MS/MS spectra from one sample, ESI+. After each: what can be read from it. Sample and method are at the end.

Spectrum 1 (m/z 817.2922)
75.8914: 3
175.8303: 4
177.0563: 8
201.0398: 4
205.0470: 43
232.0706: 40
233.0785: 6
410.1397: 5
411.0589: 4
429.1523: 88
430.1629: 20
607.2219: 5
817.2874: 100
Likely formula C38H50O18 ([M+Na]+, ion C38H50NaO18+). Confidence 0.87. Observed at 158 s.
Chance of each structure for C38H50O18 [M+Na]+: COc1cc(C(O)C(CO)Oc2c(OC)cc(C(O)C(CO)Oc3c(OC)cc(C=CCO)cc3OC)cc2OC)ccc1OC1OC(CO)C(O)C(O)C1O (in silico): 0.12 | something else: 0.88
Assigned peaks: 817.2874 = C38H50NaO18+ (precursor) | 430.1629 = C23H26O8+• | 233.0785 = C11H14NaO4+ | 232.0706 = C11H13NaO4+• | 205.0470 = C9H10NaO4+ | 201.0398 = C8H9O6+

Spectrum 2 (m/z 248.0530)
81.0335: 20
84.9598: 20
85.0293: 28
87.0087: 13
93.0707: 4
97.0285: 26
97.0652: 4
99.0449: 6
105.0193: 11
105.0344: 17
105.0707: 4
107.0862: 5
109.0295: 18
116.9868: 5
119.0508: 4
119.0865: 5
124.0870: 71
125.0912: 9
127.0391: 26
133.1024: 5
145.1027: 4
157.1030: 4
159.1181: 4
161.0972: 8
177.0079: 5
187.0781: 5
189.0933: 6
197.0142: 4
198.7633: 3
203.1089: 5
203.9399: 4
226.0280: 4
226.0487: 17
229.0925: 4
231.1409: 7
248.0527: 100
Composition C10H11NNaO5+; not identified further. Another ion of the same compound would help confirm this. Observed at 157 s.

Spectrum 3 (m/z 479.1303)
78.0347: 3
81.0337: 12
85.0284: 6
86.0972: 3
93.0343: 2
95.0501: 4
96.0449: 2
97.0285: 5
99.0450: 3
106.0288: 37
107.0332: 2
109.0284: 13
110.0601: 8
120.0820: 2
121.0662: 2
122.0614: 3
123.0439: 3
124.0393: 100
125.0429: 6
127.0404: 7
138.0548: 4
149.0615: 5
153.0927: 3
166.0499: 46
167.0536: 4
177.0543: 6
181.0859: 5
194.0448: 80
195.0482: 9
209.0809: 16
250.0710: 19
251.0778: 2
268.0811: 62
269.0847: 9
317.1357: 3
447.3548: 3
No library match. Formula: undetermined. Low-mass fragments fit 85.0284 C4H5O2+, 81.0337 C5H5O+. Observed at 158 s.

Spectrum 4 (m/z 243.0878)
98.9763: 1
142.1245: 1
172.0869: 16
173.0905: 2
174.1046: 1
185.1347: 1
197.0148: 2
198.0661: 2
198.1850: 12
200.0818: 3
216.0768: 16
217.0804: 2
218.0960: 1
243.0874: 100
[M+H]+ of C12H10N4O2, probably lumichrome, Cc1cc2nc3[nH]c(=O)[nH]c(=O)c3nc2cc1C. Likely class: Pteridines and derivatives. Confidence 0.89. Observed at 163 s.
Chance of each structure for C12H10N4O2 [M+H]+: lumichrome, Cc1cc2nc3[nH]c(=O)[nH]c(=O)c3nc2cc1C: 0.89 | something else: 0.11
Assigned peaks: 243.0874 = C12H11N4O2+ (precursor) | 216.0768 = C11H10N3O2+ | 200.0818 = C11H10N3O+ | 198.0661 = C11H8N3O+ | 172.0869 = C10H10N3+

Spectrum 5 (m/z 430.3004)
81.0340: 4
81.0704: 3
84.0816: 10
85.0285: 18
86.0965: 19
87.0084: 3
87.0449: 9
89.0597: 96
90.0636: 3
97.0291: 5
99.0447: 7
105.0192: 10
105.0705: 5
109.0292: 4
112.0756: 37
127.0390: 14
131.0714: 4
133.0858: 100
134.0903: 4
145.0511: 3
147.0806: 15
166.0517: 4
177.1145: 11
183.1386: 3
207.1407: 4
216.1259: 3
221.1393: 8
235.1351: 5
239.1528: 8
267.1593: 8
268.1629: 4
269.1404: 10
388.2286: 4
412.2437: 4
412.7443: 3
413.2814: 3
Composition C19H44NO9+; not identified further. This scan alone may not settle the call. Confidence 0.94. Observed at 158 s.
Assigned peaks: 221.1393 = C10H21O5+ | 177.1145 = C11H15NO+• | 147.0806 = C10H11O+ | 133.0858 = C6H13O3+ | 127.0390 = C6H7O3+ | 109.0292 = C6H5O2+ | 105.0705 = C8H9+ | 105.0192 = C3H5O4+ | 99.0447 = C5H7O2+ | 97.0291 = C5H5O2+ | 89.0597 = C4H9O2+ | 87.0449 = C4H7O2+ | 85.0285 = C4H5O2+

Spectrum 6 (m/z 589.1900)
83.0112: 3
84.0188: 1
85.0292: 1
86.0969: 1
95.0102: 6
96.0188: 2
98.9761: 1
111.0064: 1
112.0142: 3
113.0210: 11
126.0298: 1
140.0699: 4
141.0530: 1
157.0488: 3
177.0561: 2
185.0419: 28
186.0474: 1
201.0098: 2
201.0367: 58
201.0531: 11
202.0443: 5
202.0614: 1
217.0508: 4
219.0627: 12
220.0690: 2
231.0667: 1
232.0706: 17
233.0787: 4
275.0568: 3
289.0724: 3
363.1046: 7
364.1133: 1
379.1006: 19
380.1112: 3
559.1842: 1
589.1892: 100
Likely formula C27H34O13 ([M+Na]+, ion C27H34NaO13+). Confidence 0.86. Observed at 155 s.
Assigned peaks: 589.1892 = C27H34NaO13+ (precursor) | 363.1046 = C16H20NaO8+ | 233.0787 = C11H14NaO4+ | 232.0706 = C11H13NaO4+• | 219.0627 = C10H12NaO4+ | 201.0531 = C10H10NaO3+ | 201.0367 = C6H10NaO6+ | 185.0419 = C6H10NaO5+ | 157.0488 = C7H9O4+ | 113.0210 = C3H6NaO3+ | 95.0102 = C3H4NaO2+ | 83.0112 = C2H4NaO2+

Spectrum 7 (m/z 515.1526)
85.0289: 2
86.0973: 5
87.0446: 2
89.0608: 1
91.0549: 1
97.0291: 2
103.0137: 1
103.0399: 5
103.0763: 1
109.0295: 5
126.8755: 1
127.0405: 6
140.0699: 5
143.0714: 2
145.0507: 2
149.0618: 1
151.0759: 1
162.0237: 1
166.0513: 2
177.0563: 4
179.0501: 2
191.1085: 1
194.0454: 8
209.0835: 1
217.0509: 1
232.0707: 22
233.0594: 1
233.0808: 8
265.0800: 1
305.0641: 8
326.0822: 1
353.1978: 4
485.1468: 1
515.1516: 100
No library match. Formula: undetermined. Low-mass fragments fit 103.0763 C5H11O2+, 103.0399 C4H7O3+, 97.0291 C5H5O2+, 87.0446 C4H7O2+, 86.0973 C5H12N+, 85.0289 C4H5O2+. Possible markers: 86.0973 (leucine or isoleucine immonium). Observed at 157 s.

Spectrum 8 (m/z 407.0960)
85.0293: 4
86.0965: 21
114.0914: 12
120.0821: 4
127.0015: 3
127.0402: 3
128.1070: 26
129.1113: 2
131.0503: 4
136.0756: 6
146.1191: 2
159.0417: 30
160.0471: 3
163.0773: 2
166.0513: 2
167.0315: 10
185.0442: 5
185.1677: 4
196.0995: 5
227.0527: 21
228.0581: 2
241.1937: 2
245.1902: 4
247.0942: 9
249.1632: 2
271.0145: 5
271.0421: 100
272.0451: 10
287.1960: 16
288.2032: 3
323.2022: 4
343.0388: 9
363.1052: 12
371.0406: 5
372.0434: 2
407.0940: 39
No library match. Formula: undetermined. Losses from the precursor: CO2 to 363.1052. Low-mass fragments fit 114.0914 C6H12NO+, 86.0965 C5H12N+. Possible markers: 86.0965 (leucine or isoleucine immonium). Observed at 155 s.

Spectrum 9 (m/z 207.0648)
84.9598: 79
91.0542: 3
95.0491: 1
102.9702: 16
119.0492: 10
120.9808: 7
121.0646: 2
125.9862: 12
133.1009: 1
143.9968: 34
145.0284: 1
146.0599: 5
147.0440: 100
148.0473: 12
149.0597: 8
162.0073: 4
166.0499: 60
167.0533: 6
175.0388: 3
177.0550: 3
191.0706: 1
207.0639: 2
Likely calcium adduct ion: CaC5H15N2O4+. Confidence 0.87. Observed at 163 s.

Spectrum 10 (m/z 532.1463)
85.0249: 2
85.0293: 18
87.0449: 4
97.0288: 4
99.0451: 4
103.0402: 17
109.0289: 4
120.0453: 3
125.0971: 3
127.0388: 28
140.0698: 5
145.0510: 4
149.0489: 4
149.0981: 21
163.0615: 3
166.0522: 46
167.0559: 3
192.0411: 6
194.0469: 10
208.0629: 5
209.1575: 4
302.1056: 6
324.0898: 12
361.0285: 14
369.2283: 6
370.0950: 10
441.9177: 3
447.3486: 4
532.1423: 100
Ion formula probably C23H27NNaO12+. Another ion of the same compound would help confirm this. Confidence 0.56. Observed at 164 s.
Assigned peaks: 532.1423 = C23H27NNaO12+ (precursor) | 361.0285 = C12H11NO12+• | 324.0898 = C9H19NNaO10+ | 192.0411 = C11H7NNaO+ | 140.0698 = C7H10NO2+ | 127.0388 = C6H7O3+ | 120.0453 = C7H6NO+ | 109.0289 = C6H5O2+ | 97.0288 = C5H5O2+ | 87.0449 = C4H7O2+ | 85.0293 = C4H5O2+

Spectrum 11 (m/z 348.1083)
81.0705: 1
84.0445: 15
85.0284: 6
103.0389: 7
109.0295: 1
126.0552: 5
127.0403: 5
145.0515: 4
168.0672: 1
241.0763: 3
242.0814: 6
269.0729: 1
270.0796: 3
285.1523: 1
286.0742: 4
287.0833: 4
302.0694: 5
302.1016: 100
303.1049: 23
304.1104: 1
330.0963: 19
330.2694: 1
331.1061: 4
Composition C17H18NO7+; not identified further. This scan alone may not settle the call. Confidence 0.95. Observed at 164 s.
Assigned peaks: 330.0963 = C17H16NO6+ | 302.1016 = C16H16NO5+ | 242.0814 = C14H12NO3+ | 126.0552 = C6H8NO2+ | 103.0389 = C4H7O3+ | 85.0284 = C4H5O2+ | 84.0445 = C4H6NO+

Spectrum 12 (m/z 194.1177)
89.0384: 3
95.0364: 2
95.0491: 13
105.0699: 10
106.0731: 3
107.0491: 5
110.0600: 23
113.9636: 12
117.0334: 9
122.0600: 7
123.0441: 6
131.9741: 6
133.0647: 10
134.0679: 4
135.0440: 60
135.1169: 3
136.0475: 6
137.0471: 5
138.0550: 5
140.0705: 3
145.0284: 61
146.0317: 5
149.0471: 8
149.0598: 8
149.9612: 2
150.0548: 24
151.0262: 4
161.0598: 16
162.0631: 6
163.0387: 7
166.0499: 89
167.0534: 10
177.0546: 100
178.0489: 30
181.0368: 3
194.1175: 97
Ion formula probably C11H16NO2+. Some main peaks are unassigned, so the spectrum may be mixed. Observed at 156 s.

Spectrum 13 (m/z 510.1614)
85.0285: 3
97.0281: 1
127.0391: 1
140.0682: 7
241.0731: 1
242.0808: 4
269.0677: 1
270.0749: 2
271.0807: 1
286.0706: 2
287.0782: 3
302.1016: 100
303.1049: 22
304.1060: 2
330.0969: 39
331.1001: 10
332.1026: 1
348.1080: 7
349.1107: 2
Likely formula C23H27NO12 ([M+H]+, ion C23H28NO12+). Confidence 0.71. Observed at 163 s.
Assigned peaks: 348.1080 = C17H18NO7+ | 330.0969 = C17H16NO6+ | 302.1016 = C16H16NO5+

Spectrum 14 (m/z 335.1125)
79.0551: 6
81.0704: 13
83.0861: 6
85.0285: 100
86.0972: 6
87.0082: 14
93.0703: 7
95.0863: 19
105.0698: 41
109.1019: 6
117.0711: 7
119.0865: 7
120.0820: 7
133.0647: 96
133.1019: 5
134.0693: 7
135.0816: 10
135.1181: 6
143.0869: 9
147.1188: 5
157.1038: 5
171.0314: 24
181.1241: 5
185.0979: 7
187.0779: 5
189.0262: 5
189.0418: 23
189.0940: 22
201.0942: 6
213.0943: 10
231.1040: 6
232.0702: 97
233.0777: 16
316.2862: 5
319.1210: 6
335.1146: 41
Ion formula probably C17H19O7+. Another ion of the same compound would help confirm this. Confidence 0.68. Observed at 161 s.
Assigned peaks: 335.1146 = C17H19O7+ (precursor) | 133.1019 = C10H13+ | 133.0647 = C9H9O+ | 109.1019 = C8H13+ | 105.0698 = C8H9+ | 95.0863 = C7H11+ | 93.0703 = C7H9+ | 87.0082 = C3H3O3+ | 85.0285 = C4H5O2+ | 83.0861 = C6H11+ | 81.0704 = C6H9+ | 79.0551 = C6H7+

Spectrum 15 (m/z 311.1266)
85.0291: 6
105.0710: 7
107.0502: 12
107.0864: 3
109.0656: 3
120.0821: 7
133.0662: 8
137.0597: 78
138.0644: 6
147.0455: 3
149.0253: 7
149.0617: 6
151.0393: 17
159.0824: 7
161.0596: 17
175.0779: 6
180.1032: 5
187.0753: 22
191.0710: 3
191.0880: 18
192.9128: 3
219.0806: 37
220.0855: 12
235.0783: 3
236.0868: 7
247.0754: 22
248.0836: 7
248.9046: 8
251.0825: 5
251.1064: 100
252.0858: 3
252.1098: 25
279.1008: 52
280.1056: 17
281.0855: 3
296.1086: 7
Ion formula probably C19H19O4+. This scan alone may not settle the call. Confidence 0.75. Observed at 159 s.
Assigned peaks: 279.1008 = C18H15O3+ | 251.1064 = C17H15O2+ | 247.0754 = C17H11O2+ | 219.0806 = C16H11O+ | 187.0753 = C12H11O2+ | 161.0596 = C10H9O2+ | 151.0393 = C8H7O3+ | 137.0597 = C8H9O2+ | 85.0291 = C4H5O2+

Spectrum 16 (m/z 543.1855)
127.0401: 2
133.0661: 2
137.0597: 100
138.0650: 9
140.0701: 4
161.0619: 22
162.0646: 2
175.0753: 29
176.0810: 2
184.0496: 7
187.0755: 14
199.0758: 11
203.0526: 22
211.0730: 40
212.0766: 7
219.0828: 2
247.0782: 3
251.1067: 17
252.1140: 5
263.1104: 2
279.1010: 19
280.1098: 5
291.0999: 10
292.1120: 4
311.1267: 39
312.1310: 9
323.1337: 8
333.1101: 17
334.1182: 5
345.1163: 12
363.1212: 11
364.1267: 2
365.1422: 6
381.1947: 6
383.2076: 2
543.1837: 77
[M+Na]+ of C26H32O11; a weak lead is COc1cc(C2Oc3c(OC)cc(C=CCOC4OC(CO)C(O)C(O)C4O)cc3C2CO)ccc1O or something close to it. Likely class: 2-arylbenzofuran flavonoids. Confidence 0.52. Observed at 158 s.
Chance of each structure for C26H32O11 [M+Na]+: COc1cc(C2Oc3c(OC)cc(C=CCOC4OC(CO)C(O)C(O)C4O)cc3C2CO)ccc1O: 0.35 | Dehydrodiconiferyl alcohol 4-O-beta-D-glucopyranoside, COc1cc(C2Oc3c(OC)cc(C=CCO)cc3C2CO)ccc1OC1OC(CO)C(O)C(O)C1O: 0.08 | something else: 0.57
Assigned peaks: 543.1837 = C26H32NaO11+ (precursor) | 363.1212 = C20H20NaO5+ | 333.1101 = C19H18NaO4+ | 323.1337 = C13H23O9+ | 279.1010 = C18H15O3+ | 251.1067 = C17H15O2+ | 211.0730 = C12H12NaO2+ | 203.0526 = C6H12NaO6+ | 199.0758 = C13H11O2+ | 187.0755 = C12H11O2+ | 175.0753 = C11H11O2+ | 137.0597 = C8H9O2+

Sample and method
Species: Zea mays with Bacillus subtilis
Instrument: Q-Exactive
Study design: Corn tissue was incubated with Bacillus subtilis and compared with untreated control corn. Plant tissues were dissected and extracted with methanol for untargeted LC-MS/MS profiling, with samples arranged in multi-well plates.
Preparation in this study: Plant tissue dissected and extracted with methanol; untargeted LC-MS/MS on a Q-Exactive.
Material: corn plant tissue
Extract: methanol
Treatment: Bacillus subtilis inoculation
Project: Corn-Bacillus Interaction V
MassIVE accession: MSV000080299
